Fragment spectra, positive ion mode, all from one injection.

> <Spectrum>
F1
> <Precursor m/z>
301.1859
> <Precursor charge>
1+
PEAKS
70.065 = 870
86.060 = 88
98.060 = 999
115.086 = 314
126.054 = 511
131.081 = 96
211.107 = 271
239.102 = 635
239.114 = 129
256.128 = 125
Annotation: Ion formula probably C13H25N4O4+. Estimated probability 0.61. The spectrum may be mixed. Retention 6.2 min. Collision energy 35.
Peak formulas, by exact mass: 256.128 C11H18N3O4+ loss of C2H7N | 239.114 C12H17NO4+• | 211.107 C10H15N2O3+ loss of C3H10N2O | 131.081 C5H11N2O2+ loss of C8H14N2O2 | 126.054 C6H8NO2+ loss of C7H17N3O2 | 115.086 C5H11N2O+ loss of C8H14N2O3 | 98.060 C5H8NO+ | 86.060 C4H8NO+ | 70.065 C4H8N+

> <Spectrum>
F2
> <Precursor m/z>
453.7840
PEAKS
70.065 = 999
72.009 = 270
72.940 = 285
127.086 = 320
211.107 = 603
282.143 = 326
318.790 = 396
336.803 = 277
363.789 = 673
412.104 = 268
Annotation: Reads as inorganic or metal-containing ion. A better scan would help confirm this. Estimated probability 0.78. The spectrum may be mixed. Retention 6.2 min. Collision energy 35.

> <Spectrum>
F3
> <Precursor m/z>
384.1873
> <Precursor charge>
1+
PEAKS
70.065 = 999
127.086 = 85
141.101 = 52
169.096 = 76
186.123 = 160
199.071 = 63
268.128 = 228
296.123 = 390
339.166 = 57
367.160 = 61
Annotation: C16H26N5O6+; most likely C16H25N5O6 as [M+H]+. No structure assigned. Estimated probability 0.80. Retention 6.2 min. Collision energy 35.
Candidates for C16H25N5O6 [M+H]+, with the chance of each: CC(NC(=O)C1CCCN1C(=O)CNC(=O)C1CC(O)CN1C=O)C(N)=O (in silico), p=19% | other, p=81%
Peak formulas, by exact mass: 367.160 C16H23N4O6+ loss of NH3 | 296.123 C13H18N3O5+ loss of C3H8N2O | 268.128 C12H18N3O4+ loss of C4H8N2O2 | 199.071 C8H11N2O4+ loss of C8H15N3O2 | 186.123 C8H16N3O2+ loss of C8H10N2O4 | 169.096 C8H13N2O2+ | 141.101 C7H13N2O+ | 127.086 C6H11N2O+ | 70.065 C4H8N+

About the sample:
Species: Homo sapiens
Acquired on: Obitrap ID-X Tribrid
Method: HILIC, positive ESI, metabolomics
Material: tibial bone
Decomposition stage: Fresh
Time: 2-10 days (fresh, pre-placement)
Clinical group: deceased body donor
Study: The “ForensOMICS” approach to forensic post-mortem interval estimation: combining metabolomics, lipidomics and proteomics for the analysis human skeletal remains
